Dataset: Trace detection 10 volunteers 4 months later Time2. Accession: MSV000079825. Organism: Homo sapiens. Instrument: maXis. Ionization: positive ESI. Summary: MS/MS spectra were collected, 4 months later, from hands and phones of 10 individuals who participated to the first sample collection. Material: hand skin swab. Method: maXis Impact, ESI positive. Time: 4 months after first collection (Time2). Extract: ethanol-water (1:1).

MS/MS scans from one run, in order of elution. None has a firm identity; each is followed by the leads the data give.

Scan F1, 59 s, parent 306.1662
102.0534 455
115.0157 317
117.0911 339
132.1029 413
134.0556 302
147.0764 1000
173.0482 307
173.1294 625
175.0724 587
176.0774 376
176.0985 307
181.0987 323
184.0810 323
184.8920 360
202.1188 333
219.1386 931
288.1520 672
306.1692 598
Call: Ion formula probably C12H24N3O6+. (p = 0.57).
Annotated peaks: 102.0534 = C4H8NO2+ | 117.0911 = C6H13O2+ | 132.1029 = C6H14NO2+ | 134.0556 = C3H8N3O3+ | 147.0764 = C5H11N2O3+ | 173.1294 = C8H17N2O2+ | 175.0724 = C6H11N2O4+ | 181.0987 = C9H13N2O2+ | 184.0810 = C5H14NO6+ | 202.1188 = C8H16N3O3+ | 288.1520 = C12H22N3O5+ (loss of H2O) | 306.1692 = precursor
Chance of each structure for C12H23N3O6 [M+H]+: Ser-Ser-Leu, CC(C)CC(NC(=O)C(CO)NC(=O)C(N)CO)C(=O)O: 0.19 | Ser-Ser-Ile, CCC(C)C(NC(=O)C(CO)NC(=O)C(N)CO)C(=O)O: 0.15 | Leu-Ser-Ser, CC(C)CC(N)C(=O)NC(CO)C(=O)NC(CO)C(=O)O: 0.06 | Ser-Leu-Ser, CC(C)CC(NC(=O)C(N)CO)C(=O)NC(CO)C(=O)O: 0.04 | Ser-Ile-Ser, CCC(C)C(NC(=O)C(N)CO)C(=O)NC(CO)C(=O)O: 0.03 | none of these: 0.53

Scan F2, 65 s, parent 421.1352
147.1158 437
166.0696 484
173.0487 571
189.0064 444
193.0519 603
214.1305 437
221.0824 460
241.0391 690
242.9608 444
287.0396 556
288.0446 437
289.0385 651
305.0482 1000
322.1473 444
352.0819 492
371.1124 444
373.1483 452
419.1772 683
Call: Ion formula probably C21H22N2NaO6+. This ion alone may not settle the call. (p = 0.59).
Annotated peaks: 166.0696 = C5H12NO5+ | 221.0824 = C12H13O4+

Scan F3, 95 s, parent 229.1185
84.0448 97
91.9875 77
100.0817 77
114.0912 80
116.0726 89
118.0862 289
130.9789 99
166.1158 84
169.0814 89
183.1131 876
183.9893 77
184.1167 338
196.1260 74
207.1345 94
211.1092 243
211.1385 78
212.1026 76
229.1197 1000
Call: Ion formula probably C10H17N2O4+. (p = 0.64).
Annotated peaks: 84.0448 = C4H6NO+ | 114.0912 = C6H12NO+ | 118.0862 = C5H12NO2+ | 183.1131 = C9H15N2O2+ (loss of CH2O2) | 211.1092 = C10H15N2O3+ (loss of H2O) | 229.1197 = precursor
Chance of each structure for C10H16N2O4 [M+H]+: Pyroglutamylvaline, CC(C)C(NC(=O)C1CCC(=O)N1)C(=O)O: 0.21 | none of these: 0.79

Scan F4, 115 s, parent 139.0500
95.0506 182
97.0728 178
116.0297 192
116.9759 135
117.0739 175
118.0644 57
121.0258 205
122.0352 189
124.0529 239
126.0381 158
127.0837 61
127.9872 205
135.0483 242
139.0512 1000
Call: Ion formula probably C6H7N2O2+. This scan alone may not settle the call. Some main peaks are unassigned, so the spectrum may be mixed.

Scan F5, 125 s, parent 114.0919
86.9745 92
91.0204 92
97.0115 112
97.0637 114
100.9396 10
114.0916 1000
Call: Ion formula C6H12NO+; adduct and structure open.

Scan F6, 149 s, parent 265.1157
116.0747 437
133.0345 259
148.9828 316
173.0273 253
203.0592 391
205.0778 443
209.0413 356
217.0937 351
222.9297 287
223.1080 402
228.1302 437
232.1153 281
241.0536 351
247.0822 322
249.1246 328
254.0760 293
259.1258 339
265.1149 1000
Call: Ion formula probably C11H18N2NaO4+. This ion alone may not settle the call. Some main peaks are unassigned, so the spectrum may be mixed.

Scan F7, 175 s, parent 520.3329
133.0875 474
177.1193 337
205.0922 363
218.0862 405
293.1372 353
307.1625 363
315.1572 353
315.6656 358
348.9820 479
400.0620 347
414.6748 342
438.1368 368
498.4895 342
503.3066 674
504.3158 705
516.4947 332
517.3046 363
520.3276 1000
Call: Ion formula probably C22H50NO12+. This scan alone may not settle the call. Some main peaks are unassigned, so the spectrum may be mixed.

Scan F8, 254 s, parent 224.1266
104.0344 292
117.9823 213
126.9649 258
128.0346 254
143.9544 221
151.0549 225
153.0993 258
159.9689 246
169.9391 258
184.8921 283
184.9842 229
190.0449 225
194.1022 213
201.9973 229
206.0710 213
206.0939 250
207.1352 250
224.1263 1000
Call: Ion formula probably C10H19NNaO3+. This ion alone may not settle the call. Some main peaks are unassigned, so the spectrum may be mixed.

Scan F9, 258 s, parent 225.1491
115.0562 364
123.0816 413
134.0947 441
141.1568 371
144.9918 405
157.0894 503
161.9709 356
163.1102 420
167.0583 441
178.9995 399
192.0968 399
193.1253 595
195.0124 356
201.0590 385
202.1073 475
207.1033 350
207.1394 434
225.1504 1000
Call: Ion formula probably C13H21O3+. Some main peaks are unassigned, so the spectrum may be mixed.

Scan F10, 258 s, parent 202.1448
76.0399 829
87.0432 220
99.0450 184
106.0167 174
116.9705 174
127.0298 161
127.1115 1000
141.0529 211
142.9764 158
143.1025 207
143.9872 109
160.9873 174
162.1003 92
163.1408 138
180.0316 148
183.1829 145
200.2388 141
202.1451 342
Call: Likely formula C10H19NO3 ([M+H]+, ion C10H20NO3+). Likely class: Carboxylic acids and derivatives. (p = 0.81).
Annotated peaks: 76.0399 = C2H6NO2+ | 87.0432 = C4H7O2+ | 99.0450 = C5H7O2+ | 127.1115 = C8H15O+ (loss of C2H5NO2) | 202.1451 = precursor
Chance of each structure for C10H19NO3 [M+H]+: Capryloylglycine, CCCCCCCC(=O)NCC(=O)O: 0.44 | none of these: 0.56

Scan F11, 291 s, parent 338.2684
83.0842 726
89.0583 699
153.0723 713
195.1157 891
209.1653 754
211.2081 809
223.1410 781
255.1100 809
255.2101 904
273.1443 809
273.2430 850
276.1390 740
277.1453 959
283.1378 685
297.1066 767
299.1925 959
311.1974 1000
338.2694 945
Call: Ion formula probably C18H37NNaO3+. This ion alone may not settle the call. Some main peaks are unassigned, so the spectrum may be mixed.

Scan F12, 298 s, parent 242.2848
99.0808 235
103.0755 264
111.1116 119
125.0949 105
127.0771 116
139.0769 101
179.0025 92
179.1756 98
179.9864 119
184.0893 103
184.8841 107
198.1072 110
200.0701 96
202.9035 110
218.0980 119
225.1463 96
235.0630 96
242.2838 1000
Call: Ion formula probably C16H36N+.

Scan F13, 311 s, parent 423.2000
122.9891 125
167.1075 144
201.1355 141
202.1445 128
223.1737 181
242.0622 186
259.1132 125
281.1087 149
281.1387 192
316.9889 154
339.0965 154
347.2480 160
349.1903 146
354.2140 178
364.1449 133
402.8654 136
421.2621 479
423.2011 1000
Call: Ion formula probably C20H32NaO8+. This ion alone may not settle the call. Some main peaks are unassigned, so the spectrum may be mixed.

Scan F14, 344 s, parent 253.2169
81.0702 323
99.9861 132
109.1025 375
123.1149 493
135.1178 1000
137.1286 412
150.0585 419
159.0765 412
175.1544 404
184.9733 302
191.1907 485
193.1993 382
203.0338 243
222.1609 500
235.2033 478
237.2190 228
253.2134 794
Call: Ion formula probably C16H29O2+.

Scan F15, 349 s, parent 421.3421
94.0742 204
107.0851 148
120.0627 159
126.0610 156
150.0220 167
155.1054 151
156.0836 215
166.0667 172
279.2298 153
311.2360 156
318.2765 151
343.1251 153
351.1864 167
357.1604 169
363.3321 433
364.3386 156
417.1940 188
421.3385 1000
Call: Ion formula probably C23H46N2NaO3+. This ion alone may not settle the call.

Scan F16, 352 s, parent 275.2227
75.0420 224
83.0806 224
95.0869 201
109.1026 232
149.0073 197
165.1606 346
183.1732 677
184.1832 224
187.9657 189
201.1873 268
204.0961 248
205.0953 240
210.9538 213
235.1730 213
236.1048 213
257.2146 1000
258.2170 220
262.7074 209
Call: Ion formula probably C15H31O4+. Some main peaks are unassigned, so the spectrum may be mixed.

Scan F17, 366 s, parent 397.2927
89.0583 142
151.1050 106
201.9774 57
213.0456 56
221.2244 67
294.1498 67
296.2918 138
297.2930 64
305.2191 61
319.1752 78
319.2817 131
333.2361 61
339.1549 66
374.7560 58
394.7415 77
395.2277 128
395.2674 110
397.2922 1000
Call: Ion formula probably C21H42NaO5+. This ion alone may not settle the call.

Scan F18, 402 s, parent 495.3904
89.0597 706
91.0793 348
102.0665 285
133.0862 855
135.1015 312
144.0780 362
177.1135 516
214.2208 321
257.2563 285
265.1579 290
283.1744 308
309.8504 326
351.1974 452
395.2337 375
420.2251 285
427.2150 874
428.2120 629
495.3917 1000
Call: Ion formula probably C26H55O8+. This scan alone may not settle the call. Some main peaks are unassigned, so the spectrum may be mixed.

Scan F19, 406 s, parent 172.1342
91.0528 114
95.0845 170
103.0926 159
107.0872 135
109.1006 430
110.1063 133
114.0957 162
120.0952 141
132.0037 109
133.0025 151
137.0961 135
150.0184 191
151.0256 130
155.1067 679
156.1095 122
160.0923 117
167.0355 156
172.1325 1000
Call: Ion formula probably C9H18NO2+. (p = 0.75).
Annotated peaks: 91.0528 = C7H7+ (loss of C2H11NO2) | 95.0845 = C7H11+ (loss of C2H7NO2) | 107.0872 = C8H11+ (loss of CH7NO2) | 109.1006 = C8H13+ (loss of CH5NO2) | 137.0961 = C9H13O+ (loss of H2O + NH3) | 155.1067 = C9H15O2+ (loss of NH3) | 172.1325 = precursor

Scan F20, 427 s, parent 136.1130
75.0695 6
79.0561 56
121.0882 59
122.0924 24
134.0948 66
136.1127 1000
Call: Ion formula C9H14N+; adduct and structure open.

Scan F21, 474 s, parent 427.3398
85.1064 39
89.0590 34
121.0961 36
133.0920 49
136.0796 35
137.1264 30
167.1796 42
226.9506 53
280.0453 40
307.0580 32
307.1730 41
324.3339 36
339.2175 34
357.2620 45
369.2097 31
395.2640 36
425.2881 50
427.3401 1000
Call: Ion formula probably C23H48NaO5+. This ion alone may not settle the call.
